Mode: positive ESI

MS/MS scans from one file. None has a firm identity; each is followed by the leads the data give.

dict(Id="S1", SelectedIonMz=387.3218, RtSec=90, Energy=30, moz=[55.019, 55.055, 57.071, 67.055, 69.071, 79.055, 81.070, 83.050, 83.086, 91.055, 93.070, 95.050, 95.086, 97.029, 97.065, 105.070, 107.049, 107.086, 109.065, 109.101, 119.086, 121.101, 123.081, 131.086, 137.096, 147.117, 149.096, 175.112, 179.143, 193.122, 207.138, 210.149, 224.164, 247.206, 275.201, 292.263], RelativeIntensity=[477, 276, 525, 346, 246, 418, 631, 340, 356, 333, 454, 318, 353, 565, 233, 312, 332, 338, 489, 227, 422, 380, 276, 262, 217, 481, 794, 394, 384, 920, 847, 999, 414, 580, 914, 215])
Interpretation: Small ions: 149.096 C10H13O+, 131.086 C10H11+, 123.081 C8H11O+, 121.101 C9H13+, 119.086 C9H11+, 109.101 C8H13+, 109.065 C7H9O+, 107.086 C8H11+, 107.049 C7H7O+, 105.070 C8H9+, 97.065 C6H9O+, 97.029 C5H5O2+, 95.086 C7H11+, 95.050 C6H7O+, 93.070 C7H9+, 91.055 C7H7+, 83.086 C6H11+, 83.050 C5H7O+, 81.070 C6H9+, 79.055 C6H7+, 69.071 C5H9+, 67.055 C5H7+, 57.071 C4H9+, 55.055 C4H7+, 55.019 C3H3O+. Often a marker: 91.055 (benzyl or tropylium); isomers are possible.

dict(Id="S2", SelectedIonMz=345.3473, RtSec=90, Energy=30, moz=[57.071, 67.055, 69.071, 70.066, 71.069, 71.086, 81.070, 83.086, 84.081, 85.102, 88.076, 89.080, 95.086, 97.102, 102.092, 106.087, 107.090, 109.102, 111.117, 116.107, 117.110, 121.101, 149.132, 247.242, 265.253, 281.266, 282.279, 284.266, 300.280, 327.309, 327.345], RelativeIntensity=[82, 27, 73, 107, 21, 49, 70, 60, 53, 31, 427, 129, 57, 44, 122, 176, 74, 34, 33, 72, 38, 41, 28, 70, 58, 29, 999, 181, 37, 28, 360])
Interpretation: Small ions: 116.107 C6H14NO+, 106.087 C4H12NO2+, 102.092 C5H12NO+, 95.086 C7H11+, 88.076 C4H10NO+, 84.081 C5H10N+, 83.086 C6H11+, 81.070 C6H9+, 70.066 C4H8N+, 69.071 C5H9+, 57.071 C4H9+.

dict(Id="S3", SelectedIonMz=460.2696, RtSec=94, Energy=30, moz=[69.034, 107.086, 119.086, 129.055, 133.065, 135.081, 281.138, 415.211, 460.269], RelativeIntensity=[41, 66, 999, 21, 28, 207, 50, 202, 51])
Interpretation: Small ions: 135.081 C9H11O+, 119.086 C9H11+, 107.086 C8H11+.

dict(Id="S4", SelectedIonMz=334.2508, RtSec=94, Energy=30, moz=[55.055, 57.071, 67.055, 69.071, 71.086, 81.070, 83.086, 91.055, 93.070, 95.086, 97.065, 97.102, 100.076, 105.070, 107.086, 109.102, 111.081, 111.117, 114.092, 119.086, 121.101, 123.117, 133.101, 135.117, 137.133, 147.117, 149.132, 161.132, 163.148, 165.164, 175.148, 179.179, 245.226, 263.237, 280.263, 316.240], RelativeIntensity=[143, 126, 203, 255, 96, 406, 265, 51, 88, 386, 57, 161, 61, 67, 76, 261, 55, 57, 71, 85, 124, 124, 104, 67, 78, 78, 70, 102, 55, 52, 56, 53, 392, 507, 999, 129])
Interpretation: Precursor loses H2O to 316.240. Small ions: 147.117 C11H15+, 137.133 C10H17+, 135.117 C10H15+, 133.101 C10H13+, 123.117 C9H15+, 121.101 C9H13+, 119.086 C9H11+, 114.092 C6H12NO+, 111.117 C8H15+, 111.081 C7H11O+, 109.102 C8H13+, 107.086 C8H11+, 105.070 C8H9+, 100.076 C5H10NO+, 97.102 C7H13+, 97.065 C6H9O+, 95.086 C7H11+, 93.070 C7H9+, 91.055 C7H7+, 83.086 C6H11+, 81.070 C6H9+, 71.086 C5H11+, 69.071 C5H9+, 67.055 C5H7+, 55.055 C4H7+.

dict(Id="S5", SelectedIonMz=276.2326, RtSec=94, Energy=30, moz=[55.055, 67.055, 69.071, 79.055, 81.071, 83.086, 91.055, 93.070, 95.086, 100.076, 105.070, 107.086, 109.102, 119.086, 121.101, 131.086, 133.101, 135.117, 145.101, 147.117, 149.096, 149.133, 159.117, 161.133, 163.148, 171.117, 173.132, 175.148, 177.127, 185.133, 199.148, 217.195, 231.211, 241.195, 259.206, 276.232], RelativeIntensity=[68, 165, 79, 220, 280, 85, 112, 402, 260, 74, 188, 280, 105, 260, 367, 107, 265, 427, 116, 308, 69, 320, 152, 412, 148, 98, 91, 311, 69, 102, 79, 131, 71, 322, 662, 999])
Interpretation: Tentatively the lipid FA 18:4 amide (C18H29NO, [M+H]+). (p = 0.55).
Fragment ions: 55.055: C4H7+; 67.055: C5H7+; 69.071: C5H9+; 79.055: C6H7+; 81.071: C6H9+; 83.086: C6H11+; 91.055: C7H7+; 93.070: C7H9+; 95.086: C7H11+; 100.076: C5H10NO+; 105.070: C8H9+; 107.086: C8H11+; 109.102: C8H13+; 119.086: C9H11+; 121.101: C9H13+; 131.086: C10H11+; 133.101: C10H13+; 135.117: C10H15+; 145.101: C11H13+; 147.117: C11H15+; 149.096: C10H13O+; 149.133: C11H17+; 159.117: C12H15+; 161.133: C12H17+; 163.148: C12H19+; 173.132: C13H17+; 175.148: C13H19+; 177.127: C12H17O+; 199.148: C15H19+; 217.195: C16H25+; 231.211: C17H27+; 241.195: C18H25+; 259.206: C18H27O+; 276.232: precursor

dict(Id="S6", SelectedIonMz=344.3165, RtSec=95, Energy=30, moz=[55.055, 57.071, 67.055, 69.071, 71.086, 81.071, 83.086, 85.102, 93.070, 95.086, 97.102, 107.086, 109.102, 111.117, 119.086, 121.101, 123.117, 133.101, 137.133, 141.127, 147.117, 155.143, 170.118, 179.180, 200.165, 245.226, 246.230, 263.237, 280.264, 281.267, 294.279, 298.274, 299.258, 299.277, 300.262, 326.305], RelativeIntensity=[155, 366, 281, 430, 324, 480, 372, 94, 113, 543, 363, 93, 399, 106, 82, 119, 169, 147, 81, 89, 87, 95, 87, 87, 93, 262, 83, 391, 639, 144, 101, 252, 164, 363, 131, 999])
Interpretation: The ion is C20H42NO3+. (p = 0.99).
Fragment ions: 55.055: C4H7+; 57.071: C4H9+; 67.055: C5H7+; 69.071: C5H9+; 71.086: C5H11+; 81.071: C6H9+; 83.086: C6H11+; 85.102: C6H13+; 93.070: C7H9+; 95.086: C7H11+; 97.102: C7H13+; 107.086: C8H11+; 109.102: C8H13+; 111.117: C8H15+; 119.086: C9H11+; 121.101: C9H13+; 123.117: C9H15+; 133.101: C10H13+; 137.133: C10H17+; 141.127: C9H17O+; 147.117: C11H15+; 155.143: C10H19O+; 170.118: C9H16NO2+; 179.180: C13H23+; 200.165: C11H22NO2+; 245.226: C18H29+; 263.237: C18H31O+; 280.264: C18H34NO+

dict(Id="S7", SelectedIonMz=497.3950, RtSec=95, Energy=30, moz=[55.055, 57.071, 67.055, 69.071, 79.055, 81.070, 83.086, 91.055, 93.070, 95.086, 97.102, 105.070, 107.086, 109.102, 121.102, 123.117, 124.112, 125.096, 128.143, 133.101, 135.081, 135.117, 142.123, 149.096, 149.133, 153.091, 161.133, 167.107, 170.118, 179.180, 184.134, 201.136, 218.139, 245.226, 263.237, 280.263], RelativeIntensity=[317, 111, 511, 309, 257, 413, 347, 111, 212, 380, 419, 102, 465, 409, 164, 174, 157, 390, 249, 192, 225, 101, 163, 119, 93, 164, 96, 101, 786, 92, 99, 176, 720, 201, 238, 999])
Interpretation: Small ions: 170.118 C9H16NO2+, 161.133 C12H17+, 149.133 C11H17+, 149.096 C10H13O+, 142.123 C8H16NO+, 135.117 C10H15+, 135.081 C9H11O+, 133.101 C10H13+, 128.143 C8H18N+, 125.096 C8H13O+, 124.112 C8H14N+, 123.117 C9H15+, 121.102 C9H13+, 109.102 C8H13+, 107.086 C8H11+, 105.070 C8H9+, 97.102 C7H13+, 95.086 C7H11+, 93.070 C7H9+, 91.055 C7H7+, 83.086 C6H11+, 81.070 C6H9+, 79.055 C6H7+, 69.071 C5H9+, 67.055 C5H7+, 57.071 C4H9+, 55.055 C4H7+.

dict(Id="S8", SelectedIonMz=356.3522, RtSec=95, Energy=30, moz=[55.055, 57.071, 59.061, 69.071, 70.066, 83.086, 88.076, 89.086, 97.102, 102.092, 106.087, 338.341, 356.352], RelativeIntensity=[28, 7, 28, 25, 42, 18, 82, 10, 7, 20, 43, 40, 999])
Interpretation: [M+H]+ of C22H45NO2; probably n-oleyldiethanolamine, CCCCCCCCC=CCCCCCCCCN(CCO)CCO or a near isomer. (p = 0.72).
Possible structures for C22H45NO2 [M+H]+ (probability): n-oleyldiethanolamine, CCCCCCCCC=CCCCCCCCCN(CCO)CCO: 0.72; something else: 0.28
Fragment ions: 55.055: C4H7+; 57.071: C4H9+; 69.071: C5H9+; 70.066: C4H8N+; 83.086: C6H11+; 88.076: C4H10NO+; 97.102: C7H13+; 102.092: C5H12NO+; 106.087: C4H12NO2+; 356.352: precursor

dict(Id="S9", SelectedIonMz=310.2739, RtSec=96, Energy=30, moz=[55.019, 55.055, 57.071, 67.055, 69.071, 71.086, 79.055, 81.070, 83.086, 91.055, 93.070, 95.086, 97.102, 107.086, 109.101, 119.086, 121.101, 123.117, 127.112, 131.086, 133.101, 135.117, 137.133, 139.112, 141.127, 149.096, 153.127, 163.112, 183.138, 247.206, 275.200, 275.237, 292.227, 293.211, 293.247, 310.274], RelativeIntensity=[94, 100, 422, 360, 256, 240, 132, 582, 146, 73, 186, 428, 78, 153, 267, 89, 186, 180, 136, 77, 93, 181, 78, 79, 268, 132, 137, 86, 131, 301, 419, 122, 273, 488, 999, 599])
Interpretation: Best ion formula, uncertain: C19H36NO2+. (p = 0.70).
Fragment ions: 55.019: C3H3O+; 55.055: C4H7+; 57.071: C4H9+; 67.055: C5H7+; 69.071: C5H9+; 71.086: C5H11+; 79.055: C6H7+; 81.070: C6H9+; 83.086: C6H11+; 91.055: C7H7+; 93.070: C7H9+; 95.086: C7H11+; 97.102: C7H13+; 107.086: C8H11+; 109.101: C8H13+; 119.086: C9H11+; 121.101: C9H13+; 123.117: C9H15+; 127.112: C8H15O+; 131.086: C10H11+; 133.101: C10H13+; 135.117: C10H15+; 137.133: C10H17+; 139.112: C9H15O+; 141.127: C9H17O+; 149.096: C10H13O+; 153.127: C10H17O+; 163.112: C11H15O+; 183.138: C11H19O2+; 310.274: precursor

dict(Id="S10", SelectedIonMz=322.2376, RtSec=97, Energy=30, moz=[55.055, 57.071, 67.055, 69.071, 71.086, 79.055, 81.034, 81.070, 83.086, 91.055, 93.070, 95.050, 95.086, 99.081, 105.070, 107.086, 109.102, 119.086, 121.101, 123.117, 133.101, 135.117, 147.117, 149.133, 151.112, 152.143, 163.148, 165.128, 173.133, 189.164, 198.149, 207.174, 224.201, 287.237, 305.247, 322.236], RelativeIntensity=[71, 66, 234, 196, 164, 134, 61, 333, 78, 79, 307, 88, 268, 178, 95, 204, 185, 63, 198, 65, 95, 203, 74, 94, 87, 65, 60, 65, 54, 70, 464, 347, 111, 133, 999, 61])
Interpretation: Small ions: 173.133 C13H17+, 165.128 C11H17O+, 163.148 C12H19+, 152.143 C10H18N+, 149.133 C11H17+, 135.117 C10H15+, 133.101 C10H13+, 123.117 C9H15+, 121.101 C9H13+, 119.086 C9H11+, 109.102 C8H13+, 107.086 C8H11+, 105.070 C8H9+, 99.081 C6H11O+, 95.086 C7H11+, 95.050 C6H7O+, 93.070 C7H9+, 91.055 C7H7+, 83.086 C6H11+, 81.070 C6H9+, 81.034 C5H5O+, 79.055 C6H7+, 71.086 C5H11+, 69.071 C5H9+, 67.055 C5H7+.

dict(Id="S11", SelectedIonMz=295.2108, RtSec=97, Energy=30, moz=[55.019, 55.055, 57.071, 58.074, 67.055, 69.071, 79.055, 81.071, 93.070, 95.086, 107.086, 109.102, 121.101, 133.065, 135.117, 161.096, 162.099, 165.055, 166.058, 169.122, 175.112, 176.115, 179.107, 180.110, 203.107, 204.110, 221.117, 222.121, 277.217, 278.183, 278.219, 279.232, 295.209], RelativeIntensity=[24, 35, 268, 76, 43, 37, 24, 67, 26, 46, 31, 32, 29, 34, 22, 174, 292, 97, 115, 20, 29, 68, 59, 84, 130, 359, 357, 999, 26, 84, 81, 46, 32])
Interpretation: Best ion formula, uncertain: C17H28NO3+. The selected precursor is its M+1 isotope peak.

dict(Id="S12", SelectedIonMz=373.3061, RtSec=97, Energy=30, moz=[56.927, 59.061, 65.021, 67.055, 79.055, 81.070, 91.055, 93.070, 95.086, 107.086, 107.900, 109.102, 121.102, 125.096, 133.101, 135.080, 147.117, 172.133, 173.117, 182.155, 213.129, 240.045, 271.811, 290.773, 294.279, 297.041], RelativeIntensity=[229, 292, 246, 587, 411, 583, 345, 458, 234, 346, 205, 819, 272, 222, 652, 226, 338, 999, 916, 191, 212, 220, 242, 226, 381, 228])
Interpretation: Tentative formulas, best first: C20H41N2O4+ (72% of fragment height). Top candidate: [M+H]+ of C20H40N2O4. If C20H41N2O4+: assigned ions: 182.155 C11H20NO+, 173.117 C9H17O3+, 172.133 C9H18NO2+, 147.117 C11H15+, 133.101 C10H13+, 125.096 C8H13O+, 121.102 C9H13+, 109.102 C8H13+, 107.086 C8H11+, 95.086 C7H11+, 93.070 C7H9+, 91.055 C7H7+, 81.070 C6H9+, 79.055 C6H7+, 67.055 C5H7+, 59.061 C2H7N2+.

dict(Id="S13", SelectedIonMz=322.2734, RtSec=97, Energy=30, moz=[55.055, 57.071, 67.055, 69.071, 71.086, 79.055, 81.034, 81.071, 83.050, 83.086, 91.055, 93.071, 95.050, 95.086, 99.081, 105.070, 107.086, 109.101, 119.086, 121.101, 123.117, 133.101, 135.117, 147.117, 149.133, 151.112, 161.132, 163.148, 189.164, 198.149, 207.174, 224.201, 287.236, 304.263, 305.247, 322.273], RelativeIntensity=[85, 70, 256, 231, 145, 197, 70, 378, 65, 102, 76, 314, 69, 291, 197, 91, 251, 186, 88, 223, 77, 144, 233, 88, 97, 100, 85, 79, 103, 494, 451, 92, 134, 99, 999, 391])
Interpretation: The ion is C20H36NO2+. (p = 1.00).
Fragment ions: 55.055: C4H7+; 57.071: C4H9+; 67.055: C5H7+; 69.071: C5H9+; 71.086: C5H11+; 79.055: C6H7+; 81.034: C5H5O+; 81.071: C6H9+; 83.050: C5H7O+; 83.086: C6H11+; 91.055: C7H7+; 93.071: C7H9+; 95.050: C6H7O+; 95.086: C7H11+; 99.081: C6H11O+; 105.070: C8H9+; 107.086: C8H11+; 109.101: C8H13+; 119.086: C9H11+; 121.101: C9H13+; 123.117: C9H15+; 133.101: C10H13+; 135.117: C10H15+; 147.117: C11H15+; 149.133: C11H17+; 151.112: C10H15O+; 161.132: C12H17+; 163.148: C12H19+; 189.164: C14H21+; 198.149: C11H20NO2+; 207.174: C14H23O+; 322.273: precursor

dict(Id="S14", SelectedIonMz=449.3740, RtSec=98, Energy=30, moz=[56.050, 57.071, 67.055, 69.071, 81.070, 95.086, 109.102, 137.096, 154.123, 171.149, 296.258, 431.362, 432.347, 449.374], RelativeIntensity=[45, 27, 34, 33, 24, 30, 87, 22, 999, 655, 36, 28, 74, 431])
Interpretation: Best ion formula, uncertain: C27H49N2O3+. (p = 0.81).
Fragment ions: 56.050: C3H6N+; 109.102: C8H13+; 154.123: C9H16NO+; 171.149: C9H19N2O+; 449.374: precursor

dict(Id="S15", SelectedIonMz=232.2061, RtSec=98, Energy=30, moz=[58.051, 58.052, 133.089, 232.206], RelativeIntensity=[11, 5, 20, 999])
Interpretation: C16H26N+; most likely C16H25N as [M+H]+. No structure assigned. (p = 0.88)

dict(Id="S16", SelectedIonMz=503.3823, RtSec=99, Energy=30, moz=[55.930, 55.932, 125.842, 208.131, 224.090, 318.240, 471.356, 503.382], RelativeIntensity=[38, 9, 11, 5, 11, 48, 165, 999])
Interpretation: Best ion formula, uncertain: C28H52N2NaO4+.
